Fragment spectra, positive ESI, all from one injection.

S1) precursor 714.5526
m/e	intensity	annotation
696.540	7.01	C40H74NO8+ (H2O lost)
577.520	4.90	C37H69O4+
535.491	4.45
534.489	13.49	C34H64NO3+
518.492	6.49
517.481	7.54
516.479	20.72	C34H62NO2+
280.264	12.55	C18H34NO+
272.257	4.68
263.256	20.35
262.253	100.00	C18H32N+
250.254	8.12	C17H32N+
245.226	4.60	C18H29+
123.042	4.79
Assignment: A weak lead: HexCer 34:2;O3, C40H75NO9, [M+H]+. Estimated probability 0.51. It comes off at 9.9 min.

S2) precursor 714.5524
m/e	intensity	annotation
696.542	6.96	C40H74NO8+ (H2O lost)
535.494	6.16
534.488	12.73	C34H64NO3+
518.492	5.58
517.481	8.67
516.479	21.23	C34H62NO2+
504.478	4.22	C33H62NO2+
280.265	13.42	C18H34NO+
272.259	5.53	C16H34NO2+
263.257	20.52
262.254	100.00	C18H32N+
250.253	10.96	C17H32N+
245.227	4.28	C18H29+
123.041	4.90
Assignment: A weak lead: HexCer 34:2;O3, C40H75NO9, [M+H]+. Estimated probability 0.52. It comes off at 9.9 min.

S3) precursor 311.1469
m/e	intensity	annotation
309.166	46.46
309.128	23.03
251.131	25.98
237.108	35.82
221.115	24.23	C11H18NaO3+ (C3H6O3 lost)
181.083	100.00	C8H14NaO3+
179.068	64.45	C8H12NaO3+
159.122	27.29
135.116	23.71
123.081	65.92	C8H11O+
123.042	49.00
121.100	30.88
121.064	26.10
109.102	27.56	C8H13+
Assignment: Best ion formula, uncertain: C14H24NaO6+. Estimated probability 0.85. It comes off at 9.9 min.

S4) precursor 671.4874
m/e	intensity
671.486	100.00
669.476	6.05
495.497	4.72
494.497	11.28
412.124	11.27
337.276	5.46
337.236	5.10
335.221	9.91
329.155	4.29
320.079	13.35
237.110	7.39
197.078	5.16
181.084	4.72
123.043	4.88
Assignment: Best ion formula, uncertain: C39H68NaO7+. The call may need more than this one scan. It comes off at 9.9 min.

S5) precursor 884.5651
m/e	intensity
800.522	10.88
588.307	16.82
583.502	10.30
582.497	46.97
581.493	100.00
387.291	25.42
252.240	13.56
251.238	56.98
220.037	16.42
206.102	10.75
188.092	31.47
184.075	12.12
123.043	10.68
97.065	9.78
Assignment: Low-mass fragments fit 97.065 C6H9O+. No formula scored well. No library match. It comes off at 10.0 min.

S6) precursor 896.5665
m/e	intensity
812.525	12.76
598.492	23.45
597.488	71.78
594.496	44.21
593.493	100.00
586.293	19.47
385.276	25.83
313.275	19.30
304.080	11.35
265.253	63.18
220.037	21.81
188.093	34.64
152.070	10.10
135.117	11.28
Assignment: Low-mass fragments fit 152.070 C8H10NO2+, 135.117 C10H15+. No formula scored well. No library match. It comes off at 10.0 min.

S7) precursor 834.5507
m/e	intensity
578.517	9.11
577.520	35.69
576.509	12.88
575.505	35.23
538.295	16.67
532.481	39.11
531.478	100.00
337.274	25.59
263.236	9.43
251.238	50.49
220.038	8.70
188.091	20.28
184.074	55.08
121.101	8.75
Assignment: Low-mass fragments fit 121.101 C9H13+. No formula scored well. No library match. It comes off at 10.1 min.

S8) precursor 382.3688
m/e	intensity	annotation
382.368	100.00	C24H48NO2+ (precursor)
237.113	6.71
223.096	4.51
209.078	7.02
193.084	5.07
123.081	4.31	C8H11O+
123.042	8.97
121.063	5.47
109.100	4.61
95.086	5.15	C7H11+
89.080	4.59
88.076	78.37	C4H10NO+
85.101	4.33	C6H13+
70.065	4.78	C4H8N+
Assignment: Composition C24H48NO2+; not identified further. A better scan would help confirm this. Estimated probability 0.91. It comes off at 10.1 min.
Ranked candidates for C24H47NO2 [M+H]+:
- 0.12 1-morpholin-4-ylicosan-1-one, CCCCCCCCCCCCCCCCCCCC(=O)N1CCOCC1
- 0.09 3,7,11,15-tetramethyl-1-morpholin-4-ylhexadecan-1-one, CC(C)CCCC(C)CCCC(C)CCCC(C)CC(=O)N1CCOCC1
- 0.79 something else

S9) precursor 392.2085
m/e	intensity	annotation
392.208	66.26	C22H34NOS2+ (precursor)
169.990	7.88
168.996	8.41
167.994	100.00	C7H6NS2+
166.986	8.19
149.024	2.44
Assignment: Ion C22H34NOS2+, likely [M+H]+ of C22H33NOS2; structure open. Estimated probability 0.82. It comes off at 10.1 min.
Ranked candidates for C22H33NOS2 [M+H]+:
- 0.14 CCCCCCCCCCCCCCC(=O)Sc1nc2ccccc2s1 (in silico)
- 0.86 something else

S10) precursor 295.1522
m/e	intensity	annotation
295.152	36.67	C12H19N6O3+ (precursor)
293.137	22.24
237.109	100.00	C9H13N6O2+ (C3H6O lost)
235.094	30.74	C9H11N6O2+ (C3H8O lost)
221.114	17.05
207.098	13.81
195.102	31.91
181.084	12.68	C6H9N6O+
179.105	12.12
179.069	87.40	C6H7N6O+
137.096	20.86
123.080	16.80
123.043	31.74
121.102	15.05
Assignment: Best ion formula, uncertain: C12H19N6O3+. The call may need more than this one scan. Estimated probability 0.66. It comes off at 10.2 min.
Ranked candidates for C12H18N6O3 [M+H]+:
- 0.52 Puromycin aminonucleoside, CN(C)c1ncnc2c1ncn2C1OC(CO)C(N)C1O
- 0.03 CN(C)c1ncnc2c1ncn2C1OC(CO)C(O)C1N
- 0.45 something else

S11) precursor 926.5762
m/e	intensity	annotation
926.576	4.54	C49H85NO13P+ (precursor)
890.553	2.50
842.535	4.49	C48H77NO9P+ (CH8O4 lost)
625.511	11.42
624.508	39.38
623.504	100.00
387.290	3.29
340.294	3.28
339.290	17.35	C21H39O3+
304.081	6.05	C8H19NO9P+
268.058	2.94
220.038	10.24	C7H11NO5P+
197.076	2.44
188.092	11.09	C8H14NO4+
Assignment: [M+H]+ of C49H84NO13P; a weak lead is CCC=CCC=CCC=CCC=CCC=CCC=CCCC(=O)OC(COC(=O)CCCCCCCCCCCCCCC)COP(=O)(O)OCCNCC1(O)OCC(O)C(O)C1O or something close to it. Class: Glycerophospholipids. Estimated probability 0.55. It comes off at 10.2 min.
Ranked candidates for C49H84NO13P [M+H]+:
- 0.55 CCC=CCC=CCC=CCC=CCC=CCC=CCCC(=O)OC(COC(=O)CCCCCCCCCCCCCCC)COP(=O)(O)OCCNCC1(O)OCC(O)C(O)C1O
- 0.45 something else

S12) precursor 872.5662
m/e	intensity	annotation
788.518	13.85
574.493	16.59
573.491	54.83	C37H65O4+
571.500	10.93
570.498	44.82
569.494	100.00	C38H65O3+
562.298	18.46	C23H49NO12P+
361.278	21.81	C26H35N+•
268.058	11.31	C8H15NO7P+
265.253	63.04	C18H33O+
220.038	23.62
203.180	11.00	C15H23+
188.092	34.96	C8H14NO4+
123.041	12.71
Assignment: Best ion formula, uncertain: C46H83NO12P+. Estimated probability 0.54. It comes off at 10.3 min.

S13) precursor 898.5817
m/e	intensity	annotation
814.539	10.84	C47H77NO8P+ (CH8O4 lost)
599.504	17.07	C39H67O4+
597.515	10.06
596.512	45.09
595.509	100.00
588.311	16.10
387.290	27.17	C25H39O3+
266.257	11.30
265.253	60.01	C18H33O+
220.038	15.62	C7H11NO5P+
188.092	26.68	C8H14NO4+
135.117	8.93	C10H15+
121.102	9.53	C9H13+
95.086	10.12	C7H11+
Assignment: Best ion formula, uncertain: C48H85NO12P+. Estimated probability 0.53. It comes off at 10.3 min.

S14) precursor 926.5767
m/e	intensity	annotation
926.575	3.24
890.558	2.45
843.538	3.55
842.530	6.62
625.512	11.34
624.508	49.80
623.504	100.00
304.080	4.54	C8H19NO9P+
286.071	2.71
268.057	2.94
220.037	7.86	C7H11NO5P+
206.102	3.28
188.092	6.62	C8H14NO4+
152.071	2.57
Assignment: [M+H]+ of C49H84NO13P; a weak lead is CCC=CCC=CCC=CCC=CCC=CCC=CCCC(=O)OC(COC(=O)CCCCCCCCCCCCCCC)COP(=O)(O)OCCNCC1(O)OCC(O)C(O)C1O or something close to it. Class: Glycerophospholipids. Estimated probability 0.57. It comes off at 10.3 min.
Ranked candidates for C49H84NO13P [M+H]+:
- 0.57 CCC=CCC=CCC=CCC=CCC=CCC=CCCC(=O)OC(COC(=O)CCCCCCCCCCCCCCC)COP(=O)(O)OCCNCC1(O)OCC(O)C(O)C1O
- 0.43 something else

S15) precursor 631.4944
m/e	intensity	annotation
614.486	34.01
613.483	67.72	C39H65O5+ (H2O lost)
351.253	75.54	C21H35O4+
337.275	63.53	C21H37O3+
278.220	27.25
277.217	100.00	C18H29O2+
179.144	38.67	C12H19O+
161.132	25.32	C12H17+
151.112	17.88	C10H15O+
147.117	16.93	C11H15+
135.116	17.77	C10H15+
123.043	18.30
121.101	17.58	C9H13+
99.081	17.42	C6H11O+
Assignment: Best ion formula, uncertain: C39H67O6+. It comes off at 10.3 min.

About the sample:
Source given for the study: food metagenome
MS platform: maXis
Study design: Untargeted metabolomics of food samples from an Amazonian community along an urbanization gradient, compared with foods from a New York setting. Foods were extracted in ethanol and profiled by LC-MS/MS; no intervention design.
Preparation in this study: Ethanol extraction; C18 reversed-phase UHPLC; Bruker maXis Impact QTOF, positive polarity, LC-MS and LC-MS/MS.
This injection: setting: Amazon food; method: C18 RP-UHPLC, maXis Impact, positive mode; food: Cow liver with onion; extract: ethanol; material: food
Project: UrbanizationGradient Foods
Repository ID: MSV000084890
